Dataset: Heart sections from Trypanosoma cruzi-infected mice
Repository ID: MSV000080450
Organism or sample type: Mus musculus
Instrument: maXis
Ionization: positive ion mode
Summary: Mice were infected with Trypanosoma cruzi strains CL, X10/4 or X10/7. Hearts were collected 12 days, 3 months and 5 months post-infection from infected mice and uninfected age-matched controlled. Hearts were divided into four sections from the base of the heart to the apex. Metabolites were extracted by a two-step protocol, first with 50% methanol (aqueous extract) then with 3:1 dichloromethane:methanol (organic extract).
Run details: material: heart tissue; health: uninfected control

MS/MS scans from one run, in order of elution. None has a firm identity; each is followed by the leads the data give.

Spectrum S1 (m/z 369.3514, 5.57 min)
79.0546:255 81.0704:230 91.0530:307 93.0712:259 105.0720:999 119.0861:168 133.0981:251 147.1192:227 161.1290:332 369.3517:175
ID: Ion formula C27H45+; adduct and structure open. A better scan would help confirm this. Much of the strong signal is not assigned to this ion.

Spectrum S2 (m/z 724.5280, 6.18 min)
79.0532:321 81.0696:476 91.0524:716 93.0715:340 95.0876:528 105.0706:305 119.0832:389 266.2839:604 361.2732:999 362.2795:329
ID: Ion formula C41H75NO7P+; adduct and structure open.

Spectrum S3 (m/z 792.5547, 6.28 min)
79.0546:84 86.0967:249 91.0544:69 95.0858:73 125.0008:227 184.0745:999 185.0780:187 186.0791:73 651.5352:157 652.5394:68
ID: Ion formula C45H79NO8P+; adduct and structure open. Likely class: Glycerophospholipids. A better scan would help confirm this.
Assigned peaks: 79.0546: C6H7+ | 86.0967: C5H12N+ | 91.0544: C7H7+ | 95.0858: C7H11+ | 651.5352: C43H71O4+

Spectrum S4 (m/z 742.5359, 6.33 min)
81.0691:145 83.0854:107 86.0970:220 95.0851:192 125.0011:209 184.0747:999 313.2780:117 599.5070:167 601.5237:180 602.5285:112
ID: Best ion formula, uncertain: C41H77NO8P+. Likely class: Glycerophospholipids. A better scan would help confirm this.
Assigned peaks: 81.0691: C6H9+ | 83.0854: C6H11+ | 86.0970: C5H12N+ | 95.0851: C7H11+ | 313.2780: C22H35N+• | 599.5070: C39H67O4+ | 601.5237: C39H69O4+ | 602.5285: C35H73NO4P+

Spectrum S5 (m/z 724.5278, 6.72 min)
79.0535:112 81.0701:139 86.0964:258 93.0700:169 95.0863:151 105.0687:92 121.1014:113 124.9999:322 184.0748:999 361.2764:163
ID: Ion formula C41H75NO7P+; adduct and structure open. Likely class: Glycerophospholipids.
Assigned peaks: 79.0535: C6H7+ | 81.0701: C6H9+ | 86.0964: C5H12N+ | 93.0700: C7H9+ | 95.0863: C7H11+ | 121.1014: C9H13+

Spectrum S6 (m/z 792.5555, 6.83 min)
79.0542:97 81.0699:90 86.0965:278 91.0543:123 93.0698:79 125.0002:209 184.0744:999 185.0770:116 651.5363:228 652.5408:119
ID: Ion formula C45H79NO8P+; adduct and structure open. Likely class: Glycerophospholipids. A better scan would help confirm this.
Assigned peaks: 79.0542: C6H7+ | 81.0699: C6H9+ | 86.0965: C5H12N+ | 91.0543: C7H7+ | 93.0698: C7H9+ | 651.5363: C43H71O4+

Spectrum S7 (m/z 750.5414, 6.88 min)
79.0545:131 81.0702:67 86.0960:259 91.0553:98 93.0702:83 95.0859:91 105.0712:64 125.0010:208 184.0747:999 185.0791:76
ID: Best ion formula, uncertain: C43H77NO7P+. Likely class: Glycerophospholipids.
Assigned peaks: 79.0545: C6H7+ | 81.0702: C6H9+ | 86.0960: C5H12N+ | 91.0553: C7H7+ | 93.0702: C7H9+ | 95.0859: C7H11+

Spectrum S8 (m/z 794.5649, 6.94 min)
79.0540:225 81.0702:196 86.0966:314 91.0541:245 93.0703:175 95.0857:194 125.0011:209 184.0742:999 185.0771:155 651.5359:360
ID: Ion formula C45H81NO8P+; adduct and structure open. Likely class: Glycerophospholipids. A better scan would help confirm this.
Assigned peaks: 79.0540: C6H7+ | 81.0702: C6H9+ | 86.0966: C5H12N+ | 91.0541: C7H7+ | 93.0703: C7H9+ | 95.0857: C7H11+

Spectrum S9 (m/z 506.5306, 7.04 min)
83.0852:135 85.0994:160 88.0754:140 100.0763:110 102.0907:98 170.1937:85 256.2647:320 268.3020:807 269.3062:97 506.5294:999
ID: Best ion formula, uncertain: C34H68NO+. A better scan would help confirm this.

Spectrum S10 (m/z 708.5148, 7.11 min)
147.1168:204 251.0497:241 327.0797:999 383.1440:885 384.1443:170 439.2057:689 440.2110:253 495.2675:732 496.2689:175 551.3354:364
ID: By mass alone: 147.1168 C11H15+.

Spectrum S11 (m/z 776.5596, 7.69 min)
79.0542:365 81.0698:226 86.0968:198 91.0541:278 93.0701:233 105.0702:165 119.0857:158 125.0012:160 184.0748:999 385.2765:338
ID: Best ion formula, uncertain: C45H79NO7P+. Likely class: Glycerophospholipids.
Assigned peaks: 79.0542: C6H7+ | 81.0698: C6H9+ | 86.0968: C5H12N+ | 91.0541: C7H7+ | 93.0701: C7H9+ | 105.0702: C8H9+ | 119.0857: C9H11+

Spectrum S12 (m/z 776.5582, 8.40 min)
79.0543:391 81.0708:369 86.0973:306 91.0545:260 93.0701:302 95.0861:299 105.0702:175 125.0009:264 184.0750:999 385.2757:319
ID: Best ion formula, uncertain: C45H79NO7P+. Likely class: Glycerophospholipids.
Assigned peaks: 79.0543: C6H7+ | 81.0708: C6H9+ | 86.0973: C5H12N+ | 91.0545: C7H7+ | 93.0701: C7H9+ | 95.0861: C7H11+ | 105.0702: C8H9+ | 385.2757: C25H37O3+

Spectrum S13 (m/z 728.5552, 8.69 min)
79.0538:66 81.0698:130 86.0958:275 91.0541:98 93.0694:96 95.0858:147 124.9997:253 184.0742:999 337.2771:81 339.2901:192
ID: Ion C41H79NO7P+, likely [M+H]+ of C41H78NO7P; structure open. Likely class: Glycerophospholipids.
Assigned peaks: 79.0538: C6H7+ | 81.0698: C6H9+ | 86.0958: C5H12N+ | 91.0541: C7H7+ | 93.0694: C7H9+ | 95.0858: C7H11+ | 339.2901: C21H39O3+

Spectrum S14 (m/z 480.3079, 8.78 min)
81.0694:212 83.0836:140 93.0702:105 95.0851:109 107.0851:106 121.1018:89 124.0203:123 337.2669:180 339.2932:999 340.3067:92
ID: Ion formula C23H47NO7P+; adduct and structure open. Much of the strong signal is not assigned to this ion.

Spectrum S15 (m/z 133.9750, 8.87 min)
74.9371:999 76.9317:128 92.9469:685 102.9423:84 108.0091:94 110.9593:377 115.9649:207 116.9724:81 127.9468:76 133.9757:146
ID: Likely inorganic or metal-containing ion.

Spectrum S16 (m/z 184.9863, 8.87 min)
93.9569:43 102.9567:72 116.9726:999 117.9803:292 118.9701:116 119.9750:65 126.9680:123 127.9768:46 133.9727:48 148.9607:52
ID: Likely inorganic or metal-containing ion.

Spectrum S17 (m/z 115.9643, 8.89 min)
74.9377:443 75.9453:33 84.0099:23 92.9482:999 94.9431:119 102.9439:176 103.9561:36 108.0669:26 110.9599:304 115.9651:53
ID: Likely inorganic or metal-containing ion.

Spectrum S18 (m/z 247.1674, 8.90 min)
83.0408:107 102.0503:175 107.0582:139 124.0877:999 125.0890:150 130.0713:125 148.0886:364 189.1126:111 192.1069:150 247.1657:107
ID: Ion formula C12H19N6+; adduct and structure open. A better scan would help confirm this. Much of the strong signal is not assigned to this ion.

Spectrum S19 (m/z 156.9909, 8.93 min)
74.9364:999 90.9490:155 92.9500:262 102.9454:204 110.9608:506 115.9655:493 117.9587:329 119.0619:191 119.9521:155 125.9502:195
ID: Likely inorganic or metal-containing ion.

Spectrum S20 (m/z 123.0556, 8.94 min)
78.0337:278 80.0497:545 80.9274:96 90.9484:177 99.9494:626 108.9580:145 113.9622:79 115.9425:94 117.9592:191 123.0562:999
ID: Ion formula C6H7N2O+; adduct and structure open. A better scan would help confirm this.

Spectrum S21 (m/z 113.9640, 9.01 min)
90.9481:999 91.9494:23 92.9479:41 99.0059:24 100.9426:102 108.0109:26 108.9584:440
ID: Likely inorganic or metal-containing ion.

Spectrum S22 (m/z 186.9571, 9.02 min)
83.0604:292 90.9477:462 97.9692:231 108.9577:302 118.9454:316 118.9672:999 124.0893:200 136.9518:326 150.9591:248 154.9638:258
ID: Likely inorganic or metal-containing ion.

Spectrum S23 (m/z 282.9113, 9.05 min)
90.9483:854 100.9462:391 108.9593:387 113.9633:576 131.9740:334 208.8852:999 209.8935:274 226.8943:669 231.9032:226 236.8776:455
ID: Likely inorganic or metal-containing ion.

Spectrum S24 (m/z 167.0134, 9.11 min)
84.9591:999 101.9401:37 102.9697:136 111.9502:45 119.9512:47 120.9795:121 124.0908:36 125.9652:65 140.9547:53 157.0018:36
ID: Reads as calcium adduct ion (CaC5H7N2O2+).

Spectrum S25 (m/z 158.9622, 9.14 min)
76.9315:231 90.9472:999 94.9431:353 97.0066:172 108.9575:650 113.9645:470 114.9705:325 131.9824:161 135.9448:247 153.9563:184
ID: Likely inorganic or metal-containing ion.

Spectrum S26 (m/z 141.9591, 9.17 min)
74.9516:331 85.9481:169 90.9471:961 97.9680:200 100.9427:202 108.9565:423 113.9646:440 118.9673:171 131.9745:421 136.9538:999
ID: Likely inorganic or metal-containing ion.

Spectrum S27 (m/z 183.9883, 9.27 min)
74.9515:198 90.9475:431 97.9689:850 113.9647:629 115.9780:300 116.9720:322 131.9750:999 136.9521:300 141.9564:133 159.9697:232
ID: Likely inorganic or metal-containing ion.

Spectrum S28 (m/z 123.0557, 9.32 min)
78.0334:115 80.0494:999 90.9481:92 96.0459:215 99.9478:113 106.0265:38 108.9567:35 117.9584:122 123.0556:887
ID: Ion C6H7N2O+, likely [M+H]+ of C6H6N2O; structure open. Likely class: Pyridines and derivatives. A better scan would help confirm this.
Assigned peaks: 78.0334: C5H4N+ | 80.0494: C5H6N+ | 123.0556: C6H7N2O+ (precursor)
Ranked candidates for C6H6N2O [M+H]+: Nicotinamide, NC(=O)c1cccnc1, p=35% | Isonicotinamide, NC(=O)c1ccncc1, p=19% | other, p=46%

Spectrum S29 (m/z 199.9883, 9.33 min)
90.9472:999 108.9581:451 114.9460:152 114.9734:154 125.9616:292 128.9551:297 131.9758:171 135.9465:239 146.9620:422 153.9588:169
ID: Likely inorganic or metal-containing ion.

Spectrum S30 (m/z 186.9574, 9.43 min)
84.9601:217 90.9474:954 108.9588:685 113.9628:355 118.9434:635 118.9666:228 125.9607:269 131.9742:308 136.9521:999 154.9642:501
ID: Likely inorganic or metal-containing ion.

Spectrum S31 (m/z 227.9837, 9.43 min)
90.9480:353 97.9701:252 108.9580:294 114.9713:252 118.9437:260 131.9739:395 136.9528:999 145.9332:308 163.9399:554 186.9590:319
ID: Likely inorganic or metal-containing ion.

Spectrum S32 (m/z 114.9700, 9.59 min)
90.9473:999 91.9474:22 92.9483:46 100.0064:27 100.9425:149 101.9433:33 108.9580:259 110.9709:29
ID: Likely inorganic or metal-containing ion. A better scan would help confirm this.

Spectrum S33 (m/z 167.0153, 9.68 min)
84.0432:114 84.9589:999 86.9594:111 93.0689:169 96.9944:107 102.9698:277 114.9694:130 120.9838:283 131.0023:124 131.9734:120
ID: Likely inorganic or metal-containing ion.

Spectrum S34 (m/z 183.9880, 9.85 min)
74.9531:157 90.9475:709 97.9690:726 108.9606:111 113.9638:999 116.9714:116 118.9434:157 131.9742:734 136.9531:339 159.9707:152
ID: Likely inorganic or metal-containing ion.
